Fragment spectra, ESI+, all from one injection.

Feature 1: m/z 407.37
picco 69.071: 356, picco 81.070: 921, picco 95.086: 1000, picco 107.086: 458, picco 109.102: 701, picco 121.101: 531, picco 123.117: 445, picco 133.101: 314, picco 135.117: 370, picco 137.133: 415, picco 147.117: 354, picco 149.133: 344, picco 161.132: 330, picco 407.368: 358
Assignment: By mass alone: 161.132 C12H17+, 149.133 C11H17+, 147.117 C11H15+, 137.133 C10H17+, 123.117 C9H15+, 109.102 C8H13+, 107.086 C8H11+, 95.086 C7H11+, 81.070 C6H9+. No formula scored well. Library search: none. Elutes at 7.9 min.

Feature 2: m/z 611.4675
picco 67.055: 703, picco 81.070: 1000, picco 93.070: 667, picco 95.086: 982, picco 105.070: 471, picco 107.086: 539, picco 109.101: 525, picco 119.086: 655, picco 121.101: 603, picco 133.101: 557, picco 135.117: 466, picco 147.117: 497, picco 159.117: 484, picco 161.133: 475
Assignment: By mass alone: 161.133 C12H17+, 159.117 C12H15+, 147.117 C11H15+, 119.086 C9H11+, 109.101 C8H13+, 107.086 C8H11+, 105.070 C8H9+, 95.086 C7H11+, 93.070 C7H9+, 81.070 C6H9+. No formula scored well. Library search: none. Elutes at 7.9 min.

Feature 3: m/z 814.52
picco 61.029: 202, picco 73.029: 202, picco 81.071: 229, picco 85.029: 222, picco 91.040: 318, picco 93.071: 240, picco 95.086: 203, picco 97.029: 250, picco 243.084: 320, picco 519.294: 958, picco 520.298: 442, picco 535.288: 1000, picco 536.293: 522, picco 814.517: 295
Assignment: By mass alone: 95.086 C7H11+, 91.040 C3H7O3+. No formula scored well. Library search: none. Elutes at 7.9 min.

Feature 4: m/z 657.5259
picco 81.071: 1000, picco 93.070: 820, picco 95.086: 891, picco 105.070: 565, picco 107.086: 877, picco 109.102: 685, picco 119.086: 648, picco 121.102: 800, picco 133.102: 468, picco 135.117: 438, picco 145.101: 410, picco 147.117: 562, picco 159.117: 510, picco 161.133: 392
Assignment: By mass alone: 161.133 C12H17+, 159.117 C12H15+, 147.117 C11H15+, 145.101 C11H13+, 119.086 C9H11+, 109.102 C8H13+, 107.086 C8H11+, 105.070 C8H9+, 95.086 C7H11+, 93.070 C7H9+. No formula scored well. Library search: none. Elutes at 7.9 min.

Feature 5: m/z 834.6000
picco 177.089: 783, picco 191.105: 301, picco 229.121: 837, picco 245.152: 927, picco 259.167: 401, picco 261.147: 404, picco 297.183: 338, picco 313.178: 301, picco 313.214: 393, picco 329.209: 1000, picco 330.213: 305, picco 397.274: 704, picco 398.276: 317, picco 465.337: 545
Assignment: No formula scored well. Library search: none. Elutes at 7.9 min.

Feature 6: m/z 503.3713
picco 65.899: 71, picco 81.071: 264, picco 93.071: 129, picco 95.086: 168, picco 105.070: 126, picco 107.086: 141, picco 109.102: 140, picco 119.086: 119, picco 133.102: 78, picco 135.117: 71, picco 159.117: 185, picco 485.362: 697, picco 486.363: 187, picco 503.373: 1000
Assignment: By mass alone: 159.117 C12H15+, 119.086 C9H11+, 109.102 C8H13+, 107.086 C8H11+, 105.070 C8H9+, 95.086 C7H11+. No formula scored well. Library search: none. Elutes at 7.9 min.

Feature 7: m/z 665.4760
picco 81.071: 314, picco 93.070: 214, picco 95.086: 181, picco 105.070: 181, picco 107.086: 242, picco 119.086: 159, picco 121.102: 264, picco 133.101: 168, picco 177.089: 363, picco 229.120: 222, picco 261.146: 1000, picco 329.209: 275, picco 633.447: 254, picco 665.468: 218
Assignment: By mass alone: 119.086 C9H11+, 107.086 C8H11+, 105.070 C8H9+, 95.086 C7H11+, 93.070 C7H9+. No formula scored well. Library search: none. Elutes at 7.9 min.

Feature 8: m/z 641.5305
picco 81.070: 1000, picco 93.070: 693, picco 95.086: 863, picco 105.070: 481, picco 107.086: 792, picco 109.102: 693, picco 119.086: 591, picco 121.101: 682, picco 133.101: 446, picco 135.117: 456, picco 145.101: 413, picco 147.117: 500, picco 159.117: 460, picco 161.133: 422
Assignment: By mass alone: 161.133 C12H17+, 159.117 C12H15+, 147.117 C11H15+, 145.101 C11H13+, 119.086 C9H11+, 109.102 C8H13+, 107.086 C8H11+, 105.070 C8H9+, 95.086 C7H11+, 93.070 C7H9+, 81.070 C6H9+. No formula scored well. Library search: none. Elutes at 7.9 min.

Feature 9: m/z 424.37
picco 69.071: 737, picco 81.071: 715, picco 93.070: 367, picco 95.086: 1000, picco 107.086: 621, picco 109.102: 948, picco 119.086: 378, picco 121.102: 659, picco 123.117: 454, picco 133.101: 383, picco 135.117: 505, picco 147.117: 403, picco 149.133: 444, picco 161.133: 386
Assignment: By mass alone: 161.133 C12H17+, 149.133 C11H17+, 147.117 C11H15+, 123.117 C9H15+, 119.086 C9H11+, 109.102 C8H13+, 107.086 C8H11+, 95.086 C7H11+, 93.070 C7H9+. No formula scored well. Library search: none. Elutes at 8.0 min.

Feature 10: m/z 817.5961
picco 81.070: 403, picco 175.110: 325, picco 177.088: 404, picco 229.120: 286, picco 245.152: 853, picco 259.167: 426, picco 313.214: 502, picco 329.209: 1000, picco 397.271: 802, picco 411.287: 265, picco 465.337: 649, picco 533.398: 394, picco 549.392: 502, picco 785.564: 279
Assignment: By mass alone: 81.070 C6H9+. No formula scored well. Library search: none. Elutes at 8.0 min.

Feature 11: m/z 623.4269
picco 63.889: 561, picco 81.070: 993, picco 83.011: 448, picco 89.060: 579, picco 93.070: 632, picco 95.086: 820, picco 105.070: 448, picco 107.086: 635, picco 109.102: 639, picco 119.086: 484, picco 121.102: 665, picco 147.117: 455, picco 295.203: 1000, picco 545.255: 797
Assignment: By mass alone: 147.117 C11H15+, 119.086 C9H11+, 109.102 C8H13+, 107.086 C8H11+, 105.070 C8H9+, 95.086 C7H11+, 93.070 C7H9+, 89.060 C4H9O2+. No formula scored well. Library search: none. Elutes at 8.0 min.

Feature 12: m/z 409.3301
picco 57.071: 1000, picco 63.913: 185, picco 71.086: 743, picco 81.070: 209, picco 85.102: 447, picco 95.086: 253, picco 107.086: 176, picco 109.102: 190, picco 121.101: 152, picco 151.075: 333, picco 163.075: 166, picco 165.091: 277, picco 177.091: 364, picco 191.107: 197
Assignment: By mass alone: 165.091 C10H13O2+, 151.075 C9H11O2+, 109.102 C8H13+, 107.086 C8H11+, 95.086 C7H11+, 85.102 C6H13+, 81.070 C6H9+. No formula scored well. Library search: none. Elutes at 8.0 min.

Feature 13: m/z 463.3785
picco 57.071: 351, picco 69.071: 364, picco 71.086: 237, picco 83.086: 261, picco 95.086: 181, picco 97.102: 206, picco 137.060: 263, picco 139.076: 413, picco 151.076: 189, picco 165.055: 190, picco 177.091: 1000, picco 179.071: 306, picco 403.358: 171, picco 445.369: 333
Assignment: By mass alone: 151.076 C9H11O2+, 139.076 C8H11O2+, 137.060 C8H9O2+, 95.086 C7H11+. No formula scored well. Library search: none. Elutes at 8.0 min.

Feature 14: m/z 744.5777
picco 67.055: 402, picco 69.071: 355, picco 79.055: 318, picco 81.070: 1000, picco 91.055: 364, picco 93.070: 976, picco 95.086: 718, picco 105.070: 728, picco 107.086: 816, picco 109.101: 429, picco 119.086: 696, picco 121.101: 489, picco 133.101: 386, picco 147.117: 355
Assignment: By mass alone: 147.117 C11H15+, 119.086 C9H11+, 109.101 C8H13+, 107.086 C8H11+, 105.070 C8H9+, 95.086 C7H11+, 93.070 C7H9+, 91.055 C7H7+, 81.070 C6H9+, 79.055 C6H7+. No formula scored well. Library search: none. Elutes at 8.0 min.

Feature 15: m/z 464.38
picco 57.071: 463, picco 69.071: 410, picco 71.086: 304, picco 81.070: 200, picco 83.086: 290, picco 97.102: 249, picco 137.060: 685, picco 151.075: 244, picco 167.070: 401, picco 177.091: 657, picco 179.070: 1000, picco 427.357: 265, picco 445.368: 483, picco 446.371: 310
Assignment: Ion formula C29H51O4+; adduct and structure open. What was isolated is the M+1 isotope of that ion. Estimated probability 0.95. Elutes at 8.0 min.

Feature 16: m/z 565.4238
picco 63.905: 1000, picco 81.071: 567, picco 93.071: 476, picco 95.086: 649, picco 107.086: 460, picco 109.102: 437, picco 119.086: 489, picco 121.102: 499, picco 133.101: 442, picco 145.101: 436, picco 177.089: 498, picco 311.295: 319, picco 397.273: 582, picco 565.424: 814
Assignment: By mass alone: 145.101 C11H13+, 119.086 C9H11+, 109.102 C8H13+, 107.086 C8H11+, 95.086 C7H11+. No formula scored well. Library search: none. Elutes at 8.0 min.

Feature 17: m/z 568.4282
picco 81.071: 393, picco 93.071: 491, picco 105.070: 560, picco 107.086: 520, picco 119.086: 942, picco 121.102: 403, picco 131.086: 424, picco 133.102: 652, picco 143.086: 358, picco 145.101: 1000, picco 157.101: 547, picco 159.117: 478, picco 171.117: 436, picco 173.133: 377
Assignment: By mass alone: 173.133 C13H17+, 171.117 C13H15+, 159.117 C12H15+, 157.101 C12H13+, 145.101 C11H13+, 143.086 C11H11+, 131.086 C10H11+, 119.086 C9H11+, 107.086 C8H11+, 105.070 C8H9+. No formula scored well. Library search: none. Elutes at 8.0 min.

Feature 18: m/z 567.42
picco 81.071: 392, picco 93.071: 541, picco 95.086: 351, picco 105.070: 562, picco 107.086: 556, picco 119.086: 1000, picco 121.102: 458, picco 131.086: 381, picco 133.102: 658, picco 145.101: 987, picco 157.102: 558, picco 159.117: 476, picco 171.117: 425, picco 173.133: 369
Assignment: By mass alone: 173.133 C13H17+, 171.117 C13H15+, 159.117 C12H15+, 157.102 C12H13+, 145.101 C11H13+, 131.086 C10H11+, 119.086 C9H11+, 107.086 C8H11+, 105.070 C8H9+, 95.086 C7H11+. No formula scored well. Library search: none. Elutes at 8.0 min.

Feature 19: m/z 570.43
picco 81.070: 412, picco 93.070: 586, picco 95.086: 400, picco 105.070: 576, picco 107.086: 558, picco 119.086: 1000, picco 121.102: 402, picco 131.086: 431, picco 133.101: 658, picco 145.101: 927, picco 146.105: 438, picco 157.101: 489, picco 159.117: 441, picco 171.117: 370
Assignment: By mass alone: 171.117 C13H15+, 159.117 C12H15+, 157.101 C12H13+, 145.101 C11H13+, 131.086 C10H11+, 119.086 C9H11+, 107.086 C8H11+, 105.070 C8H9+, 95.086 C7H11+, 93.070 C7H9+, 81.070 C6H9+. No formula scored well. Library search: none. Elutes at 8.0 min.

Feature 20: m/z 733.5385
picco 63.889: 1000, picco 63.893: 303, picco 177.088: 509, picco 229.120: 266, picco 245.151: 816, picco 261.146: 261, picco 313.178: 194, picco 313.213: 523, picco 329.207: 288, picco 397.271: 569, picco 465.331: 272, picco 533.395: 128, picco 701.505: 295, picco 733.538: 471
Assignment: No formula scored well. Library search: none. Elutes at 8.0 min.

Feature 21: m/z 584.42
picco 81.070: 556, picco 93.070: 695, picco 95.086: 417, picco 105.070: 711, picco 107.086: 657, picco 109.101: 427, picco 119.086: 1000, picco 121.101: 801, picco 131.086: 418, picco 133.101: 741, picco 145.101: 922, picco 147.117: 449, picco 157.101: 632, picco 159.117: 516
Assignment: By mass alone: 159.117 C12H15+, 157.101 C12H13+, 147.117 C11H15+, 145.101 C11H13+, 131.086 C10H11+, 119.086 C9H11+, 109.101 C8H13+, 107.086 C8H11+, 105.070 C8H9+, 95.086 C7H11+, 93.070 C7H9+, 81.070 C6H9+. No formula scored well. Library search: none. Elutes at 8.0 min.

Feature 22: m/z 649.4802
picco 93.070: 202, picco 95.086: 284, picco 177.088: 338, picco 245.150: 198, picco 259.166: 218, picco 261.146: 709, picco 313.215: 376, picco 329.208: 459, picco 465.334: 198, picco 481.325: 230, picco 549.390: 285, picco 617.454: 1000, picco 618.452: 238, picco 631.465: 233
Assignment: By mass alone: 95.086 C7H11+, 93.070 C7H9+. No formula scored well. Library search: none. Elutes at 8.1 min.

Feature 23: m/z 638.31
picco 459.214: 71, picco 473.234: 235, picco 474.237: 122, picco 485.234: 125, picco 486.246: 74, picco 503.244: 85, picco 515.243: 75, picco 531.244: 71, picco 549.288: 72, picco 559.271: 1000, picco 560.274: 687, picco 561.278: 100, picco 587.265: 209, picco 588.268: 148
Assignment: No formula scored well. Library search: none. Elutes at 8.1 min.

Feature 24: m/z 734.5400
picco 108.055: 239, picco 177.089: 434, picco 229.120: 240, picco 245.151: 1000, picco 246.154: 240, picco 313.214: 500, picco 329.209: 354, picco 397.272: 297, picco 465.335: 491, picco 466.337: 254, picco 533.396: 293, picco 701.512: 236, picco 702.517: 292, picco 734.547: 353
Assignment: No formula scored well. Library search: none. Elutes at 8.1 min.

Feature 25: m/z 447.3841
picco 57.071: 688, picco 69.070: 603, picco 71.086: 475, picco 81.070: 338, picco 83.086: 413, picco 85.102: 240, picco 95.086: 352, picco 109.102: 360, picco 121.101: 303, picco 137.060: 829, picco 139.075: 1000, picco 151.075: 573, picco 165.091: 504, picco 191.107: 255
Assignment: By mass alone: 165.091 C10H13O2+, 109.102 C8H13+, 95.086 C7H11+, 83.086 C6H11+, 81.070 C6H9+. No formula scored well. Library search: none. Elutes at 8.1 min.

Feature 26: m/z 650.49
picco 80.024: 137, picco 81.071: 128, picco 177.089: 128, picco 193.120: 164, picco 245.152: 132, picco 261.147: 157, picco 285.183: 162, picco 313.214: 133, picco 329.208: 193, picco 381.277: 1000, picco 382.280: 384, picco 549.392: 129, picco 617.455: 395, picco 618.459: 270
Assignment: No formula scored well. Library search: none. Elutes at 8.1 min.

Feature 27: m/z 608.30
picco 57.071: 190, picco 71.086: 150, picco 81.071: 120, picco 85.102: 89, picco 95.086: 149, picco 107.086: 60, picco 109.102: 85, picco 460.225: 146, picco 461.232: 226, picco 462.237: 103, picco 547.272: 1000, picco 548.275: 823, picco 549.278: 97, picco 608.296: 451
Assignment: By mass alone: 109.102 C8H13+, 107.086 C8H11+, 95.086 C7H11+. No formula scored well. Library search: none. Elutes at 8.1 min.

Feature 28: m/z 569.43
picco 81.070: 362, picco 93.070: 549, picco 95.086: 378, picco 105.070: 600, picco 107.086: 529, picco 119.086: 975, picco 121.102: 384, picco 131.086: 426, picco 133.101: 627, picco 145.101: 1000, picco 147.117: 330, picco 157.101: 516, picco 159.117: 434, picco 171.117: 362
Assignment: By mass alone: 171.117 C13H15+, 159.117 C12H15+, 157.101 C12H13+, 147.117 C11H15+, 145.101 C11H13+, 131.086 C10H11+, 119.086 C9H11+, 107.086 C8H11+, 105.070 C8H9+, 95.086 C7H11+, 93.070 C7H9+, 81.070 C6H9+. No formula scored well. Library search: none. Elutes at 8.1 min.

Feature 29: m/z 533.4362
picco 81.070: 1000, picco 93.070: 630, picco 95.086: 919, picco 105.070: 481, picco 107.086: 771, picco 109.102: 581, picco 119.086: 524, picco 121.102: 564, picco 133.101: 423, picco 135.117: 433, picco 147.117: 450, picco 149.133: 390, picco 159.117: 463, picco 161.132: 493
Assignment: By mass alone: 161.132 C12H17+, 159.117 C12H15+, 149.133 C11H17+, 147.117 C11H15+, 119.086 C9H11+, 109.102 C8H13+, 107.086 C8H11+, 105.070 C8H9+, 95.086 C7H11+, 93.070 C7H9+. No formula scored well. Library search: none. Elutes at 8.1 min.

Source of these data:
Source: Euphorbiaceae
Mass spectrometer: Q-Exactive Plus
Preparation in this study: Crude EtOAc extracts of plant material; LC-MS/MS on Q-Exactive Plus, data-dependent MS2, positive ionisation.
Material: plant crude extract
Setting: New Caledonia
Extract: ethyl acetate
Method: Q-Exactive Plus, ddMS2, positive mode
Data set: New Caledonian Euphorbiaceae part2
